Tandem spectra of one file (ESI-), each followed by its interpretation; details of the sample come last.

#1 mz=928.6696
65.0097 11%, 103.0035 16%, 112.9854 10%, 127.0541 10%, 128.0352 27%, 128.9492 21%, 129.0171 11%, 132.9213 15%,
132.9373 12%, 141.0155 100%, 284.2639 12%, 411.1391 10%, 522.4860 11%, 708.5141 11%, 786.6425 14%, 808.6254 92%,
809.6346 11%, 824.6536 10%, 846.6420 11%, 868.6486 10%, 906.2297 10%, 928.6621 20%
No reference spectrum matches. No confident formula. It comes off at 710 s. CE 20.

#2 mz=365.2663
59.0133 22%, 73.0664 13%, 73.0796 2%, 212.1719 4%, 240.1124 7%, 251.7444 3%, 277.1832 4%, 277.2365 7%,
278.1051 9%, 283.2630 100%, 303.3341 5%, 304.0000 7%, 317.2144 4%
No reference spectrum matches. Formula candidates: C22H37O4- (62% of fragment height). It comes off at 692 s. CE 20.

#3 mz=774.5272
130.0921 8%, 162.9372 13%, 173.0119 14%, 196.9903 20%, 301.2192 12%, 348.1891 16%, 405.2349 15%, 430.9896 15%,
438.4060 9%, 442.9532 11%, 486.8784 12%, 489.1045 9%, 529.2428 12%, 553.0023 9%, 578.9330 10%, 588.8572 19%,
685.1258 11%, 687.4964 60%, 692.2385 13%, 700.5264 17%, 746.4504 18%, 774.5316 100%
Likely formula C41H78NO10P ([M-H]-, ion C41H77NO10P-). It comes off at 512 s. CE 20.

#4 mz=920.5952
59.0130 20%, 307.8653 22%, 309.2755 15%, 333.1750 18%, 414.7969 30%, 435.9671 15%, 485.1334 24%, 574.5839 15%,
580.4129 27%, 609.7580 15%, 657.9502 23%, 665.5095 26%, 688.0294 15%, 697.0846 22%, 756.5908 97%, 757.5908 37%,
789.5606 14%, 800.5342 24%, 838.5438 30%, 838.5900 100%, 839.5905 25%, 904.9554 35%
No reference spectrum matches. No confident formula. It comes off at 730 s. CE 20.

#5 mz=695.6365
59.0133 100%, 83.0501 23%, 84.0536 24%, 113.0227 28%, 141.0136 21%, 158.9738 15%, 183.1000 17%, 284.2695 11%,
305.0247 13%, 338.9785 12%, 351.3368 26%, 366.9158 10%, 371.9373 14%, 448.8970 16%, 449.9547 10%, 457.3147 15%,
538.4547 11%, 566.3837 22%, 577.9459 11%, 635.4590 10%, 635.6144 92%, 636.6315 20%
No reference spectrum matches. No confident formula. Neutral losses: C2H4O2 to 635.6144. It comes off at 745 s. CE 20.

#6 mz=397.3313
59.0144 62% C2H3O2-, 65.0026 24% C4HO-, 69.0347 8% C4H5O-, 83.0500 100% C5H7O-, 178.0802 4%, 196.1182 13%, 197.1750 4%, 201.9866 15%,
222.2245 7%, 225.1572 19%, 232.8651 5%, 256.2362 10%, 267.1979 18% C16H27O3-, 272.1053 16%, 277.1245 7%, 319.8133 11%,
338.2461 52%, 341.6764 11%, 341.7997 20%, 351.3611 24%, 379.3268 7%, 397.3280 19% precursor
Best ion formula, uncertain: C24H45O4-. Estimated probability 0.67. It comes off at 677 s. CE 20.

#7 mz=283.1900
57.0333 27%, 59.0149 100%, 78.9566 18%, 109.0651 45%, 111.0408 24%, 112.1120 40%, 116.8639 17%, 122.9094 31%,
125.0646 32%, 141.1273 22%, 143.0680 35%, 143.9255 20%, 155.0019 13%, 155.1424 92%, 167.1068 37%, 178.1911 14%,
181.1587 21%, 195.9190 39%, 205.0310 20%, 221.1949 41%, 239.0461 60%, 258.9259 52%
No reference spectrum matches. No confident formula. The spectrum may be mixed. It comes off at 58 s. CE 20.

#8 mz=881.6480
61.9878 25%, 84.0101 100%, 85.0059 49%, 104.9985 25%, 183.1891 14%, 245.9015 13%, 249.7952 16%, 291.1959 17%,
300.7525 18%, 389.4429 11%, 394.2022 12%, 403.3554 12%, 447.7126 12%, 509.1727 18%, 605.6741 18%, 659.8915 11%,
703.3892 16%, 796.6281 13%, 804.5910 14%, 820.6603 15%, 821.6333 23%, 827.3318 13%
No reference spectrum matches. No confident formula. It comes off at 678 s. CE 20.

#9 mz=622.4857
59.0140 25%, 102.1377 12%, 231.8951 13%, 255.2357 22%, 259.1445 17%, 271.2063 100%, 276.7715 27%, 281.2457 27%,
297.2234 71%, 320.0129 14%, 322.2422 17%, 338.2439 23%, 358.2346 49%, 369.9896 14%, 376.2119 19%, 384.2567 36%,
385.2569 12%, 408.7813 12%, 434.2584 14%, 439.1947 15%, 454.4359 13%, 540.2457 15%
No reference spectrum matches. No confident formula. It comes off at 450 s. CE 20.

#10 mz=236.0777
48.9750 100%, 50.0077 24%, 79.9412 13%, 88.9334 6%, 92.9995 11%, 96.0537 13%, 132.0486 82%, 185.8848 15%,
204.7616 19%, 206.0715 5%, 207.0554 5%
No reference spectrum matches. Formula candidates: C9H18NO2S2- (62% of fragment height); C12H14NO2S- (55% of fragment height). Top candidate: [M-H]- of C9H19NO2S2. Under C9H18NO2S2-: assigned ions: 132.0486 C5H10NOS-, 48.9750 HOS-. It comes off at 693 s. CE 20.

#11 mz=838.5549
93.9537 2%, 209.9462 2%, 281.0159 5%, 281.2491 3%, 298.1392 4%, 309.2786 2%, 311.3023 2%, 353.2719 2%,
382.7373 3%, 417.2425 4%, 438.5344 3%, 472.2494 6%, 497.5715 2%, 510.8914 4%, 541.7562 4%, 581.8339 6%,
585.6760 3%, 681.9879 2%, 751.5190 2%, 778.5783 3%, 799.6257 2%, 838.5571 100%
Best ion formula, uncertain: C44H82NNaO10P-. Another ion of the same compound would help confirm this. It comes off at 689 s. CE 20.

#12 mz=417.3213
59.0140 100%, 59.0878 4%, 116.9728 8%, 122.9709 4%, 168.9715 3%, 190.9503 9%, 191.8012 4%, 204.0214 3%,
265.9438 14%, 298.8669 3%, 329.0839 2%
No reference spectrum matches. Formula candidates: C23H45O6- (39% of fragment height). It comes off at 392 s. CE 20.

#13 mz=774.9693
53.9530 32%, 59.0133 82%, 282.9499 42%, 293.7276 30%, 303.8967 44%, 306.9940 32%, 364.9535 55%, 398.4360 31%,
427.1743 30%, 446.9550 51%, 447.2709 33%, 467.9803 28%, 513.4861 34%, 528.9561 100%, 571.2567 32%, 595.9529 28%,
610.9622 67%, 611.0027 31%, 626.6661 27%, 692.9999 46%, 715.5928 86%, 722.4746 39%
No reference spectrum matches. No confident formula. It comes off at 953 s. CE 20.

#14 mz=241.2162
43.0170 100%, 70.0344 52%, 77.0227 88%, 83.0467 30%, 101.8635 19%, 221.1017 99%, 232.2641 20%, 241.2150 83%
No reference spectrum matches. No confident formula. It comes off at 316 s. CE 20.

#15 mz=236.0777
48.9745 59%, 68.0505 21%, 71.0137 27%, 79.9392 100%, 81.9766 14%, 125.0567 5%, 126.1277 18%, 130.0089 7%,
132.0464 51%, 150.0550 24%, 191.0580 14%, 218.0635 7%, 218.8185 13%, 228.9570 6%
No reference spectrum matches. No confident formula. It comes off at 708 s. CE 20.

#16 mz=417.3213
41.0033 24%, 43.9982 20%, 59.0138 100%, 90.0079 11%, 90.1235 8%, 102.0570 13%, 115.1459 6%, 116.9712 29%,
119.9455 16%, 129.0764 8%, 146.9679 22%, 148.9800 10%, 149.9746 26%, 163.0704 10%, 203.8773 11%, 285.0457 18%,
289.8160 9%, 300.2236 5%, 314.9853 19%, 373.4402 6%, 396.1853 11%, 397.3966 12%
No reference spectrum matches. No confident formula. It comes off at 386 s. CE 20.

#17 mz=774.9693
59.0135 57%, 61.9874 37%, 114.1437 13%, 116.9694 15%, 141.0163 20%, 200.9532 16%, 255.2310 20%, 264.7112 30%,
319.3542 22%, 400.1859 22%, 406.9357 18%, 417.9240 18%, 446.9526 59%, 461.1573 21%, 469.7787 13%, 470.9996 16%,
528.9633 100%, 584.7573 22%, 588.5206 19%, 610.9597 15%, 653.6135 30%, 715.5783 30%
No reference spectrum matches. No confident formula. It comes off at 943 s. CE 20.

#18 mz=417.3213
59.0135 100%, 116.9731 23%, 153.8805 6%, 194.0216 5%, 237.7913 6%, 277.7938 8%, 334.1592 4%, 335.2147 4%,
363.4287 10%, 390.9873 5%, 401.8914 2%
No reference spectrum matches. Formula candidates: C23H45O6- (33% of fragment height). It comes off at 417 s. CE 20.

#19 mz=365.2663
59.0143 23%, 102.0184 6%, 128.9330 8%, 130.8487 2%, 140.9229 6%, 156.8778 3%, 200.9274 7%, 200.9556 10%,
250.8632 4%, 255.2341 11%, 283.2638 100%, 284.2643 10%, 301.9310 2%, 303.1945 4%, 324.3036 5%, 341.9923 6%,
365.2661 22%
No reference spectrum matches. Formula candidates: C22H37O4- (38% of fragment height). It comes off at 705 s. CE 20.

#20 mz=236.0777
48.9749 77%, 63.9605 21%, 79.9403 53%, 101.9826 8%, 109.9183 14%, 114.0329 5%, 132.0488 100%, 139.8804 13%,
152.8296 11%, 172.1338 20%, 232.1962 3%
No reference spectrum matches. Formula candidates: C9H18NO2S2- (71% of fragment height). Top candidate: [M-H]- of C9H19NO2S2. Under C9H18NO2S2-: assigned ions: 172.1338 C9H18NO2-, 132.0488 C5H10NOS-, 48.9749 HOS-. It comes off at 703 s. CE 20.

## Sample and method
Source given for the study: Mesocricetus auratus
MS platform: Agilent 6545 QTOF
Preparation in this study: Right brain hemisphere snap-frozen, lipids extracted at CEMBIO; reversed-phase UHPLC (Poroshell 120 EC-C18) with Agilent 6545 QTOF-MS, positive and negative ESI, iterative MS/MS.
This injection: material: Brain; chromatography: Reversed phase; Agilent InfinityLab Poroshell 120 EC-C18 (100 x 3mm,2.7um)
Title: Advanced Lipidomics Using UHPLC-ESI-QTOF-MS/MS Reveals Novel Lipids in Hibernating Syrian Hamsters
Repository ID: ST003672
